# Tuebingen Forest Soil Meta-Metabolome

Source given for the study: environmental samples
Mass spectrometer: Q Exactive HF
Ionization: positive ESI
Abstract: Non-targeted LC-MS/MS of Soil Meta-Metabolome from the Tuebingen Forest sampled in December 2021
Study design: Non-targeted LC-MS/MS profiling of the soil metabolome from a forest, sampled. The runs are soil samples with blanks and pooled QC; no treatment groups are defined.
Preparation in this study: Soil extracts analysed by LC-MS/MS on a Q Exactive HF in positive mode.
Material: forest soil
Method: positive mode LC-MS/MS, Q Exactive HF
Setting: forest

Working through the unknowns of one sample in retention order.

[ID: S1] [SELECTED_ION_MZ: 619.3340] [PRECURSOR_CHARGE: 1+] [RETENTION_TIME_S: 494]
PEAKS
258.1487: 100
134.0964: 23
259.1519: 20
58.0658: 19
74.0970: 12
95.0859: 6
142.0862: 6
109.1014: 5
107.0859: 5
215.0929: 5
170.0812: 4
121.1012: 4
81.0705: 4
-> Best ion formula, uncertain: C31H47N4O9+.
Peak formulas, by exact mass: m/z 258.1487 C16H20NO2+; m/z 215.0929 C11H11N4O+; m/z 170.0812 C8H12NO3+; m/z 142.0862 C7H12NO2+; m/z 134.0964 C9H12N+; m/z 109.1014 C8H13+; m/z 107.0859 C8H11+; m/z 95.0859 C7H11+; m/z 81.0705 C6H9+; m/z 74.0970 C4H12N+; m/z 58.0658 C3H8N+
Possible structures for C31H46N4O9 [M+H]+ (probability): 7% Guangomide A, CC(C)CC1OC(=O)C(C)N=C(O)C(C(C)(C)O)OC(=O)C(C)N(C)C(=O)C(C)N=C(O)C(Cc2ccccc2)N(C)C1=O; 4% CC(C)CC1OC(=O)C(C)NC(=O)C(C(C)CO)OC(=O)C(C)N(C)C(=O)C(C)NC(=O)C(Cc2ccccc2)N(C)C1=O (in silico); 89% not listed

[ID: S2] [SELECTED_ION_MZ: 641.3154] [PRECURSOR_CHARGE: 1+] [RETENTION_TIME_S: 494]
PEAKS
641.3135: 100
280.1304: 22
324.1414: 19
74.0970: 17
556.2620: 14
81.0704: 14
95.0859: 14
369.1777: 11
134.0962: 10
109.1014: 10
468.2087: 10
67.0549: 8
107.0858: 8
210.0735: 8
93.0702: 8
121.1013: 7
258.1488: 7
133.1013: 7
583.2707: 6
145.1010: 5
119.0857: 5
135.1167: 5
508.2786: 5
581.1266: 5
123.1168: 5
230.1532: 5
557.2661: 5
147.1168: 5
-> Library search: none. No formula scored well. Small ions: 134.0962 C9H12N+, 119.0857 C9H11+, 109.1014 C8H13+, 107.0858 C8H11+, 95.0859 C7H11+, 93.0702 C7H9+, 81.0704 C6H9+, 74.0970 C4H12N+.

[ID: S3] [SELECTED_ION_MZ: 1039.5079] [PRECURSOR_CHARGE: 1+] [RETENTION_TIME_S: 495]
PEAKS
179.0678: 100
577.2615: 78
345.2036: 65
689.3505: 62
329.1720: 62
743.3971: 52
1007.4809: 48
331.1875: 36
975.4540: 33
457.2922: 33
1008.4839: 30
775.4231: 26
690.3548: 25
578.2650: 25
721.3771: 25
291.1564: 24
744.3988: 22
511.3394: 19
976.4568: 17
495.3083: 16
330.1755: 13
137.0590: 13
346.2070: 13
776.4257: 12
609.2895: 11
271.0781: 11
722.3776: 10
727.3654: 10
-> C50H80NaO21+; most likely C50H80O21 as [M+Na]+. No structure assigned. This ion alone may not settle the call.
Peak formulas, by exact mass: m/z 1007.4809 C49H76NaO20+ (CH4O lost); m/z 775.4231 C40H64NaO13+; m/z 743.3971 C39H60NaO12+; m/z 727.3654 C38H56NaO12+; m/z 721.3771 C36H58NaO13+; m/z 689.3505 C35H54NaO12+; m/z 577.2615 C28H42NaO11+; m/z 511.3394 C30H48NaO5+; m/z 495.3083 C29H44NaO5+; m/z 457.2922 C26H42NaO5+; m/z 345.2036 C19H30NaO4+; m/z 331.1875 C18H28NaO4+; m/z 329.1720 C18H26NaO4+; m/z 291.1564 C15H24NaO4+; m/z 179.0678 C8H12NaO3+; m/z 137.0590 C8H9O2+
